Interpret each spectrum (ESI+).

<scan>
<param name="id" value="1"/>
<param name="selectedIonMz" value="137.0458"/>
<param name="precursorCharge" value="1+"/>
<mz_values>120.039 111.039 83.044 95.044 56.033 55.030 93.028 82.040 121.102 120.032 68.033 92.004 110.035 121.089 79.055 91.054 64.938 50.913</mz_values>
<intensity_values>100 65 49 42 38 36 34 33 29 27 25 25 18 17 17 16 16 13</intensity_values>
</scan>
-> C5H5N4O+; most likely C5H4N4O as [M+H]+. No structure assigned. Much of the strong signal is not assigned to this ion. Retention time: 4.8 min. Collision energy 53.

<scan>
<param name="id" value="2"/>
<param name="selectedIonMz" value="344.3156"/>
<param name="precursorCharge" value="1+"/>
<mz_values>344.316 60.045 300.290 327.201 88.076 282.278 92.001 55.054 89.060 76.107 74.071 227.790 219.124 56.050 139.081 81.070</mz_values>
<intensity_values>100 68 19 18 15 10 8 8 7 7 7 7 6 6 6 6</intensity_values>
<ann>"C20H42NO3+ (precursor)" "C2H6NO+" "C18H38NO2+ (C2H4O lost)" "" "C4H10NO+" "C18H36NO+ (C2H6O2 lost)" "" "C4H7+" "" "" "" "" "" "C3H6N+" "" "C6H9+"</ann>
</scan>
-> Best ion formula, uncertain: C20H42NO3+. Confidence 0.74. Retention time: 4.8 min. Collision energy 53.
Candidates for C20H41NO3 [M+H]+, with the chance of each: 4-(hydroxymethyl)-2-methyl-6-tetradecyl-1,3-oxazinan-5-ol, CCCCCCCCCCCCCCC1OC(C)NC(CO)C1O 7%; other 93%

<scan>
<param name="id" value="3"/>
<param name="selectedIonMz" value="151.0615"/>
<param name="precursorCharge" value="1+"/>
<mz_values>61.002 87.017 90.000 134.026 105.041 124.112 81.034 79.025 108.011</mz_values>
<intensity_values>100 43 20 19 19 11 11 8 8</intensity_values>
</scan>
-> Composition C6H7N4O+; not identified further. This scan alone may not settle the call. Much of the strong signal is not assigned to this ion. Retention time: 4.9 min. Collision energy 53.

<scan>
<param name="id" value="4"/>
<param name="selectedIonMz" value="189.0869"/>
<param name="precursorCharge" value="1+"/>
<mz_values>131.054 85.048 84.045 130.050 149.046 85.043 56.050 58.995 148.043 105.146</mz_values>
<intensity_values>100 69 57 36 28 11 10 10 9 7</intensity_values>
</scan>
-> Composition C7H13N2O4+; not identified further. Much of the strong signal is not assigned to this ion. Retention time: 4.9 min. Collision energy 53.

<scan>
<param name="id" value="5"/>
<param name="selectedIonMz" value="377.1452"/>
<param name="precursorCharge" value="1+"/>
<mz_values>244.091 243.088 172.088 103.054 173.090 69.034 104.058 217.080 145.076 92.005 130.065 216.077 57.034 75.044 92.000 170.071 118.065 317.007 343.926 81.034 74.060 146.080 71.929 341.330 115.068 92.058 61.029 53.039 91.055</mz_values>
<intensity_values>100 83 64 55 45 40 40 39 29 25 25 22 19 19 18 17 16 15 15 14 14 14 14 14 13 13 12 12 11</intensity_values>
<ann>"" "C12H11N4O2+" "C10H10N3+" "C8H7+" "" "C4H5O+" "" "" "C9H9N2+" "" "C9H8N+" "C11H10N3O2+" "C3H5O+" "C3H7O2+" "C4N2O+•" "C10H8N3+" "C8H8N+" "" "" "C5H5O+" "C3H8NO+" "" "" "" "" "" "C2H5O2+" "C4H5+" "C7H7+"</ann>
</scan>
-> Tentatively Riboflavin, Cc1cc2nc3c(=O)[nH]c(=O)nc-3n(CC(O)C(O)C(O)CO)c2cc1C (C17H20N4O6, [M+H]+). Class: Pteridines and derivatives. Confidence 0.55. Retention time: 4.9 min. Collision energy 53.
Candidates for C17H20N4O6 [M+H]+, with the chance of each: Riboflavin, Cc1cc2nc3c(=O)[nH]c(=O)nc-3n(CC(O)C(O)C(O)CO)c2cc1C 55%; Cc1cc2nc3[nH]c(=O)n(CC(O)C(O)C(O)CO)c(=O)c3nc2cc1C 12%; Cc1cc2nc(-c3nnco3)c(=O)n(CC(O)C(O)C(O)CO)c2cc1C 9%; Cc1cccc2c1nc1c(=O)n(C)c(=O)nc-1n2CC(O)C(O)C(O)CO 4%; other 20%

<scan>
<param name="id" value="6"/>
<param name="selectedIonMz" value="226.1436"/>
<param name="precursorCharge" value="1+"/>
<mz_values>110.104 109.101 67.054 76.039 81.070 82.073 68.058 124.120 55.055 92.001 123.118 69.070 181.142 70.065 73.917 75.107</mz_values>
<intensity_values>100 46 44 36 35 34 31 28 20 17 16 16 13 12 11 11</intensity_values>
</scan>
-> Best ion formula, uncertain: C12H20NO3+. Much of the strong signal is not assigned to this ion. Retention time: 4.9 min. Collision energy 53.

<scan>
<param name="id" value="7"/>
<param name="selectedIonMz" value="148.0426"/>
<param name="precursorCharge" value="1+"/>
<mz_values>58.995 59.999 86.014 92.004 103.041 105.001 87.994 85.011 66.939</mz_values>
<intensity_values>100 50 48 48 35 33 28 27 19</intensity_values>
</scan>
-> Composition C5H10NO2S+; not identified further. Retention time: 4.9 min. Collision energy 53.

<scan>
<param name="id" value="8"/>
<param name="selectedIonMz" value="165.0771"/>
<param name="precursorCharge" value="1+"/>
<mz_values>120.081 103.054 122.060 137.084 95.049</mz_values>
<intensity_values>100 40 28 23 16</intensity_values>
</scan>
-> Composition C7H9N4O+; not identified further. This scan alone may not settle the call. Much of the strong signal is not assigned to this ion. Retention time: 5.0 min. Collision energy 53.

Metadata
Acquired on: Thermo Q Exactive Orbitrap
Run type: pooled QC
Sample metadata: chromatography: HILIC; Merck SeQuant ZIC-HILIC (150 x 2.1 mm, 5 µm); treatment group: Quality Control; sample source: Quality Control
Dataset: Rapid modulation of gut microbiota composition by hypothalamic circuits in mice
